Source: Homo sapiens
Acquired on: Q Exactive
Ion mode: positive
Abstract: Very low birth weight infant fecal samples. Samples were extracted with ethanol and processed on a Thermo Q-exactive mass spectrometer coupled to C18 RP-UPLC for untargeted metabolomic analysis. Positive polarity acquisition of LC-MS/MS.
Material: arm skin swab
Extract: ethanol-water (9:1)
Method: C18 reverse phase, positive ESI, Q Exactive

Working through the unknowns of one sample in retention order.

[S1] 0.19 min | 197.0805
strong (>30%): 174.985 151.039 [C8H7O3+ (loss of C2H6O)] 149.961 179.070 [C10H11O3+ (loss of H2O)] 73.029 [C3H5O2+] 137.060 [C8H9O2+ (loss of C2H4O2)] 126.956 105.033 [C7H5O+ (loss of C3H8O3)] 172.952
medium (5-30%): 125.060 [C7H9O2+ (loss of C3H4O2)] 113.964 109.101 [C8H13+ (loss of C2O4)] 109.065 [C7H9O+ (loss of C3H4O3)] 179.106 172.977 131.951 95.049 [C6H7O+] 197.081 [C10H13O4+ (precursor)] 81.070 [C6H9+] 156.966 95.086 [C7H11+] 144.966 93.070 [C7H9+] 126.972 151.075 [C9H11O2+ (loss of CH2O2)] 85.029 [C4H5O2+] 131.974 91.054 [C7H7+] 137.096 89.060 [C4H9O2+] 119.951 71.049 [C4H7O+] 125.965 97.028 [C5H5O2+] 133.102 69.070 [C5H9+]
Best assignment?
Ion C10H13O4+, likely [M+H]+ of C10H12O4; structure open.

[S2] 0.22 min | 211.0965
strong (>30%): 149.060 [C9H9O2+ (loss of C2H6O2)] 105.034 [C7H5O+]
medium (5-30%): 150.063
weak (<5%): 106.037
What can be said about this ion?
Tentatively 2-(2-Hydroxyethoxy)ethyl benzoate, O=C(OCCOCCO)c1ccccc1 or a related isomer (C11H14O4, [M+H]+). Likely class: Benzene and substituted derivatives.
Candidates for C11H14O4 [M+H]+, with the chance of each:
  2-(2-Hydroxyethoxy)ethyl benzoate, O=C(OCCOCCO)c1ccccc1 44%
  something else 56%

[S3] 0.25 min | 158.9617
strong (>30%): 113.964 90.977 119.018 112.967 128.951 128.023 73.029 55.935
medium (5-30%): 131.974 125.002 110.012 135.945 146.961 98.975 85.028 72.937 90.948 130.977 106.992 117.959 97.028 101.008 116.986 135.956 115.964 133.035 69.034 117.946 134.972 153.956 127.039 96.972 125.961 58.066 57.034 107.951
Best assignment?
Reads as inorganic or metal-containing ion.

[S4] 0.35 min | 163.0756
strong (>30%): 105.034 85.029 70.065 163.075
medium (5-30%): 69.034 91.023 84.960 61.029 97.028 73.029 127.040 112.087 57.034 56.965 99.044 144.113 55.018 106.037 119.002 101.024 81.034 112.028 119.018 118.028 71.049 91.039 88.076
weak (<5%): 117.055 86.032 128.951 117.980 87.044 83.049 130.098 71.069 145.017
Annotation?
Precursor loses C6H6 to 85.029. By mass alone: 88.076 C4H10NO+, 85.029 C4H5O2+, 71.049 C4H7O+, 70.065 C4H8N+, 69.034 C4H5O+, 57.034 C3H5O+, 55.018 C3H3O+.

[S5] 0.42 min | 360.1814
strong (>30%): 163.075 [C10H11O2+] 105.034 [C7H5O+]
medium (5-30%): 85.028 [C4H5O2+] 127.039 [C6H7O3+] 149.060 [C9H9O2+] 145.050 [C6H9O4+] 164.079 97.028 [C5H5O2+] 329.083
weak (<5%): 174.991 217.039 356.708 140.068 69.034 107.896 56.965 262.995 74.097 149.806 163.015
Identity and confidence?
Tentatively Di(propylene glycol) dibenzoate, CC(COCC(C)OC(=O)c1ccccc1)OC(=O)c1ccccc1 or a related isomer (C20H22O5, [M+NH4]+). Likely class: Benzene and substituted derivatives. This scan alone may not settle the call.
Candidates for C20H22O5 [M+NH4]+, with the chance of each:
  Di(propylene glycol) dibenzoate, CC(COCC(C)OC(=O)c1ccccc1)OC(=O)c1ccccc1 29%
  2-(2-benzoyloxypropoxy)propyl benzoate, CC(COC(=O)c1ccccc1)OCC(C)OC(=O)c1ccccc1 15%
  2-(1-benzoyloxypropan-2-yloxy)propyl benzoate, CC(COC(=O)c1ccccc1)OC(C)COC(=O)c1ccccc1 8%
  3-(3-benzoyloxypropoxy)propyl benzoate, O=C(OCCCOCCCOC(=O)c1ccccc1)c1ccccc1 4%
  something else 44%

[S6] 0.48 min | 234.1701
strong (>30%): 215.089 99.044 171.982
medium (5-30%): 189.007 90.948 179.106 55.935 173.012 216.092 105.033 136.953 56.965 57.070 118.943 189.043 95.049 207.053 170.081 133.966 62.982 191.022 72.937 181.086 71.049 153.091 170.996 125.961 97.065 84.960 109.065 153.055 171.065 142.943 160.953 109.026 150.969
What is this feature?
Ion C11H24NO4+, likely [M+NH4]+ of C11H20O4; structure open. Some main peaks are unassigned, so the spectrum may be mixed.

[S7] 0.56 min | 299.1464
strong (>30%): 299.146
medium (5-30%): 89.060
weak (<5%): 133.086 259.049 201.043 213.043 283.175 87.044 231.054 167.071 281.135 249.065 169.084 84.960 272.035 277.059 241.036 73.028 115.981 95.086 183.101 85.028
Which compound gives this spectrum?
Ion C13H24NaO6+, likely [M+Na]+ of C13H24O6; structure open.

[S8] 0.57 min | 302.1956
strong (>30%): 302.196 [C15H28NO5+ (precursor)] 202.107 [C9H16NO4+]
medium (5-30%): 162.076 [C6H12NO4+] 145.049 [C6H9O4+ (*CCOC(=O)CCC(=O)O)] 89.023 [C3H5O3+] 203.111
weak (<5%): 57.070 [C4H9+] 151.039 201.043 89.060 169.049 85.065 213.044 99.044 283.151 137.060 123.117 145.086 81.070 84.959 173.012
Which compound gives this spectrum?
Likely CC1(C)CC(O)CC(C)(C)N1CCOC(=O)CCC(=O)O (C15H27NO5, [M+H]+).
Candidates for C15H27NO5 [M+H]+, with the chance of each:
  CC1(C)CC(O)CC(C)(C)N1CCOC(=O)CCC(=O)O 71%
  something else 29%
